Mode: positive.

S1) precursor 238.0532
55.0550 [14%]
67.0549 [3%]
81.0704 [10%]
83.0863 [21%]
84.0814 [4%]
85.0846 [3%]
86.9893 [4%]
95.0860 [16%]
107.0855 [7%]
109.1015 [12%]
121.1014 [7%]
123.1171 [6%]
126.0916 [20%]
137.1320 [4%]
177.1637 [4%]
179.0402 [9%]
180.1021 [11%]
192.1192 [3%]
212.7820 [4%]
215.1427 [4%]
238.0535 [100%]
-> Candidate ion formulas, none certain: C11H12NO3S+ 0.79. Top candidate: [M+H]+ of C11H11NO3S. Under C11H12NO3S+: fragments: 107.0855 C8H11+, 86.9893 C3H3OS+, 81.0704 C6H9+, 67.0549 C5H7+, 55.0550 C4H7+. Eluted at 176 s.

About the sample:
Source: Homo sapiens
Acquired on: Q Exactive
Study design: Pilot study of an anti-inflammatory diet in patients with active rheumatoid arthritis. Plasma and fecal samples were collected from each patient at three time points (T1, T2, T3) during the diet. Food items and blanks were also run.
This injection: extract: methanol-water (1:1); method: C18 reverse phase, ESI positive, Q Exactive; time: visit T2; clinical group: rheumatoid arthritis; treatment: anti-inflammatory diet; material: feces
Dataset: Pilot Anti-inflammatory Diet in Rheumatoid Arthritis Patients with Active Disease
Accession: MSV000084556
